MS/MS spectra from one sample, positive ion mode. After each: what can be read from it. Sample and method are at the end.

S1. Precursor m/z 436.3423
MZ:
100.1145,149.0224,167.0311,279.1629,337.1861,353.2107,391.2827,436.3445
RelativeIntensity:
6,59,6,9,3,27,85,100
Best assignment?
Composition C26H46NO4+; not identified further. This scan alone may not settle the call. RT 8.4 min.

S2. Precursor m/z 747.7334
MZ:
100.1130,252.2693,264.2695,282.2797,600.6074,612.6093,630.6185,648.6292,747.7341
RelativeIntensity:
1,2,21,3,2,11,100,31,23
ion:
-,-,C18H34N+,-,-,-,C42H80NO2+,C42H82NO3+ loss of C6H13N,C48H95N2O3+ precursor
What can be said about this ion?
A weak lead: Cer 48:3;O2, C48H91NO3, [M+NH4]+. Confidence 0.64. RT 8.4 min.

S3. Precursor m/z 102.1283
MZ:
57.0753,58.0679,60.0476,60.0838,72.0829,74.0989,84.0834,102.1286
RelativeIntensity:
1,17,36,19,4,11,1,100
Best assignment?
Tentative composition C6H16N+. RT 8.4 min.

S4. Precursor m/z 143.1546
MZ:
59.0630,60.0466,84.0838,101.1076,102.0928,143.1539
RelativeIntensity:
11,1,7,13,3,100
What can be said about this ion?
Ion C8H19N2+, likely [M+H]+ of C8H18N2; structure open. RT 8.4 min.

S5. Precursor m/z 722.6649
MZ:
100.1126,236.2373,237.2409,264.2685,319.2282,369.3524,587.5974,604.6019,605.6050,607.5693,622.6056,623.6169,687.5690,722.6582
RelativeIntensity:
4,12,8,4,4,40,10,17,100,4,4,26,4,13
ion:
C6H14N+,C16H30N+,-,C18H34N+,C20H31O3+,C27H45+,-,C40H78NO2+,C44H77+,-,-,-,-,C45H88NO5+ precursor
Identity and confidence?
Tentative composition C45H88NO5+. Confidence 0.57. RT 8.5 min.

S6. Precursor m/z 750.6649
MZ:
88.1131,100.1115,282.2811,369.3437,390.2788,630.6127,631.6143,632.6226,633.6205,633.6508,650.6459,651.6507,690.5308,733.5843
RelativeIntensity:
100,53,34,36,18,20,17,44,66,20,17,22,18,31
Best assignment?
Tentative composition C46H88NO6+. This scan alone may not settle the call. RT 8.5 min.

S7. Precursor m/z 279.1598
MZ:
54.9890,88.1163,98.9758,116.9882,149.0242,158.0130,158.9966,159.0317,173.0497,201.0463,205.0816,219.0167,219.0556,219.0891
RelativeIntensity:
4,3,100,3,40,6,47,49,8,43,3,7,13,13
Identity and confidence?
Reads as calcium adduct ion (CaC10H27N2O4+). Confidence 0.73. RT 8.5 min.

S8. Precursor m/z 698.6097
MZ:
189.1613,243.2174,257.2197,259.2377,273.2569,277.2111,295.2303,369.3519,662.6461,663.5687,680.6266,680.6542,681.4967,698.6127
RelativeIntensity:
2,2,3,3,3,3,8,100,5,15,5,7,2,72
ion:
-,-,-,-,-,-,-,C27H45+,-,C45H75O3+ loss of H2O + NH3,-,-,-,C45H80NO4+ precursor
What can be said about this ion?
Ion C45H80NO4+, likely [M+NH4]+ of C45H76O4; structure open. Likely class: Steroids and steroid derivatives. This scan alone may not settle the call. Confidence 0.84. RT 8.5 min.

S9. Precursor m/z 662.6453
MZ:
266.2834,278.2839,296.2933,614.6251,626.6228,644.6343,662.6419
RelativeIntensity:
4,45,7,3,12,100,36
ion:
-,C19H36N+,-,-,C43H80NO+ loss of 2 H2O,C43H82NO2+ loss of H2O,C43H84NO3+ precursor
Annotation?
A weak lead: Cer 43:2;O2, C43H83NO3, [M+H]+. Confidence 0.59. RT 8.6 min.

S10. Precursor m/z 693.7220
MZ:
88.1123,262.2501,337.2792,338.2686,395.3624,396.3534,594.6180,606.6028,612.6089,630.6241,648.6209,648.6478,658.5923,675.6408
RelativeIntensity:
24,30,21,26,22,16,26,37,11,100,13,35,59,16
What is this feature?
Likely inorganic or metal-containing ion. This scan alone may not settle the call. Confidence 0.78. RT 8.6 min.

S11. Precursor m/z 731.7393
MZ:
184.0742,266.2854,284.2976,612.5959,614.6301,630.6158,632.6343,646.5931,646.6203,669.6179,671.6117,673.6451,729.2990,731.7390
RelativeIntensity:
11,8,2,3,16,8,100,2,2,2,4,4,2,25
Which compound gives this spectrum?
Ranked ion formulas (unconfirmed): C48H95N2O2+, score 0.49. RT 8.6 min.

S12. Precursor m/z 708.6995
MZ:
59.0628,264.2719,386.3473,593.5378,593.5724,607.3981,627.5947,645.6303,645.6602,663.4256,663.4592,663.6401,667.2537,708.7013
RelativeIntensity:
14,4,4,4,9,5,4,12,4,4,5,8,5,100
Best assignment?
Precursor loses C2H7N to 663.6401. RT 8.6 min.

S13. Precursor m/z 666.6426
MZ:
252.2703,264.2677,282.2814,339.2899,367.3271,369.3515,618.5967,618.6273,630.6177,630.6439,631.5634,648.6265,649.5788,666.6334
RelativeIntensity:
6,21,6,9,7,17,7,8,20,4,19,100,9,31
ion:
-,C18H34N+,-,C21H39O3+,-,-,-,-,C42H80NO2+ loss of 2 H2O,-,-,C42H82NO3+ loss of H2O,-,C42H84NO4+ precursor
What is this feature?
Probably Cer 42:1;O3, C42H83NO4, as [M+H]+. This scan alone may not settle the call. Confidence 0.74. RT 8.7 min.

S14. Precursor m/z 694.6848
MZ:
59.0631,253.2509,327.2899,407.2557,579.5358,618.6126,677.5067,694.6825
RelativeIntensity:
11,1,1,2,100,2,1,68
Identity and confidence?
Likely inorganic or metal-containing ion. Confidence 0.80. RT 8.7 min.

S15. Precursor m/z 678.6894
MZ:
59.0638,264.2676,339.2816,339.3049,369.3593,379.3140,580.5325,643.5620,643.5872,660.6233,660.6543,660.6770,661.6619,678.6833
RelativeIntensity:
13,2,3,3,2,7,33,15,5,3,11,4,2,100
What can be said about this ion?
Likely inorganic or metal-containing ion. This scan alone may not settle the call. Confidence 0.67. RT 8.8 min.

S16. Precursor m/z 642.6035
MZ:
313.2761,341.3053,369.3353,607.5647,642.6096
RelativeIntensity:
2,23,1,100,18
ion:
-,C21H41O3+,-,C39H75O4+ loss of H2O + NH3,C39H80NO5+ precursor
What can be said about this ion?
Tentative composition C39H80NO5+. RT 8.8 min.

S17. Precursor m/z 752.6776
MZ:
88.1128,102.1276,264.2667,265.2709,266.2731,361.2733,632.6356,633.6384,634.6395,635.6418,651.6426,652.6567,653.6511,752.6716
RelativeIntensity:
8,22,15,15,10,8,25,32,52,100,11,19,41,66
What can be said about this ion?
Tentative composition C46H90NO6+. This scan alone may not settle the call. RT 8.8 min.

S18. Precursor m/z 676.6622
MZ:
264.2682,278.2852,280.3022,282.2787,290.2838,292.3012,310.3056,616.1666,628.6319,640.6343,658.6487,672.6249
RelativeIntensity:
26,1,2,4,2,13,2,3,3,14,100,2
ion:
C18H34N+,-,-,-,-,C20H38N+,-,-,-,-,C44H84NO2+ loss of H2O,-
Best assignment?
A weak lead: Cer 44:2;O2, C44H85NO3, [M+H]+. Confidence 0.99. RT 8.9 min.

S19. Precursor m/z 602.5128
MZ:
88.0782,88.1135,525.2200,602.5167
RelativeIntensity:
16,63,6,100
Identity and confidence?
Tentative composition C38H68NO4+. This scan alone may not settle the call. RT 9.0 min.

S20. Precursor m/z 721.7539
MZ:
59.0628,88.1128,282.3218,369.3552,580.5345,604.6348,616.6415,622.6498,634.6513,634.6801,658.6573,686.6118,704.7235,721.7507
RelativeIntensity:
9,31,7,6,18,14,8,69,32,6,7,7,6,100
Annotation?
Fragments with one fitting formula: 88.1128 C5H14N+. Ranked ion formulas (unconfirmed): C47H97N2O2+, score 0.43. RT 9.0 min.

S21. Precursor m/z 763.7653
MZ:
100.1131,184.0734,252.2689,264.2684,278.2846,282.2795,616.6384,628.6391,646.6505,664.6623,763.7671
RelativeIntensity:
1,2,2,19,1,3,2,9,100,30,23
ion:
-,-,-,C18H34N+,-,-,-,-,C43H84NO2+,C43H86NO3+ loss of C6H13N,C49H99N2O3+ precursor
Best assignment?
Ion C49H99N2O3+, likely [M+NH4]+ of C49H95NO3; structure open. Confidence 0.75. RT 9.1 min.

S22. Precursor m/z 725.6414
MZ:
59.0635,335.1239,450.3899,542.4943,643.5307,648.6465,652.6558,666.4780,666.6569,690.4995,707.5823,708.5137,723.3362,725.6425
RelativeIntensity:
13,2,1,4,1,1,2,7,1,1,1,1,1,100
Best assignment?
Tentative composition C43H85N2O6+. Another ion of the same compound would help confirm this. RT 9.1 min.

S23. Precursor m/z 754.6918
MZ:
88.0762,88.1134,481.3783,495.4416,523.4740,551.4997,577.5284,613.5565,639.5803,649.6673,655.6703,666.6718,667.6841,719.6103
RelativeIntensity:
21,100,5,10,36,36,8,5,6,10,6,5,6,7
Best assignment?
Composition C46H92NO6+; not identified further. This scan alone may not settle the call. RT 9.1 min.

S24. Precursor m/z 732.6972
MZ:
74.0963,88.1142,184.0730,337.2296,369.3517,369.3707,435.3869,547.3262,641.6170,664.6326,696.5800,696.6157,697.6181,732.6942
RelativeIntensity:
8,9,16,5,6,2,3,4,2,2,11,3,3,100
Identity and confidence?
Precursor loses C5H8 to 664.6326. Fragments with one fitting formula: 74.0963 C4H12N+. RT 9.2 min.

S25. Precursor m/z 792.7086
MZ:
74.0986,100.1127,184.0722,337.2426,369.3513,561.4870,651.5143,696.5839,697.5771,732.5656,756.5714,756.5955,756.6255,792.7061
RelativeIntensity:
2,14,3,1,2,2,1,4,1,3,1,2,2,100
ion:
-,C6H14N+,-,-,C27H45+,C36H65O4+,-,-,-,-,-,-,-,C49H94NO6+ precursor
Annotation?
Tentative composition C49H94NO6+. This scan alone may not settle the call. Confidence 0.78. RT 9.2 min.

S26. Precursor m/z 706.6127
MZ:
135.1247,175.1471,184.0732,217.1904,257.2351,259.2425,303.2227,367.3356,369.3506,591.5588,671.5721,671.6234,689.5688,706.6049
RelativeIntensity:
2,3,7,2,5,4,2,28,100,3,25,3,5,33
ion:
-,-,-,-,-,-,-,C27H43+,C27H45+,-,-,-,-,-
Annotation?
Probably CE 20:4;O, C47H76O3, as [M+NH4]+. This scan alone may not settle the call. Confidence 0.73. RT 9.2 min.

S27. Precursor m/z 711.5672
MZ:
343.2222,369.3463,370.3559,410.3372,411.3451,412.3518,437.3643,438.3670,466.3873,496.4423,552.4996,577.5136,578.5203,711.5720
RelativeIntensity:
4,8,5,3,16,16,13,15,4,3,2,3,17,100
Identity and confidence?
Tentative composition C47H76NaO3+. Another ion of the same compound would help confirm this. RT 9.2 min.

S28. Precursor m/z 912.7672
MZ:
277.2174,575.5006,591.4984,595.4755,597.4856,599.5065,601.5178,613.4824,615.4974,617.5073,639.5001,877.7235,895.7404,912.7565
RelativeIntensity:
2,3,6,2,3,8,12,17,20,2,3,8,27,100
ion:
C18H29O2+,-,C37H67O5+,C39H63O4+,C39H65O4+,C39H67O4+,C39H69O4+,C39H65O5+,C39H67O5+,-,C41H67O5+,-,C57H99O7+ loss of NH3,C57H102NO7+ precursor
What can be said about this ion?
Tentative composition C57H102NO7+. RT 9.2 min.

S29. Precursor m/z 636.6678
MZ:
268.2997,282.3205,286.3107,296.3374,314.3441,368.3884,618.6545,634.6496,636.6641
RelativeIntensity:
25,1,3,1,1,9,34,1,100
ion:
C18H38N+,-,C18H40NO+,-,-,C24H50NO+,C42H84NO+ loss of H2O,-,C42H86NO2+ precursor
Annotation?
[M+H]+ of C42H85NO2; a weak lead is N-[(2S,3R)-3-hydroxyoctadecan-2-yl]tetracosanamide, CCCCCCCCCCCCCCCCCCCCCCCC(=O)NC(C)C(O)CCCCCCCCCCCCCCC or something close to it. Confidence 0.53. RT 9.2 min.
Possible structures for C42H85NO2 [M+H]+ (probability): N-[(2S,3R)-3-hydroxyoctadecan-2-yl]tetracosanamide, CCCCCCCCCCCCCCCCCCCCCCCC(=O)NC(C)C(O)CCCCCCCCCCCCCCC 0.53 | N-(1-hydroxyoctadecan-2-yl)tetracosanamide, CCCCCCCCCCCCCCCCCCCCCCCC(=O)NC(CO)CCCCCCCCCCCCCCCC 0.05 | other 0.42

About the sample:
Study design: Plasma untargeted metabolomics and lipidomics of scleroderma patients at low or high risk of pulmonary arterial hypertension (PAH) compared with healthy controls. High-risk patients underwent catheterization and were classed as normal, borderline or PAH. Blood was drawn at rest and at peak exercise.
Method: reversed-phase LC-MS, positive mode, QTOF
Run type: pooled QC
Data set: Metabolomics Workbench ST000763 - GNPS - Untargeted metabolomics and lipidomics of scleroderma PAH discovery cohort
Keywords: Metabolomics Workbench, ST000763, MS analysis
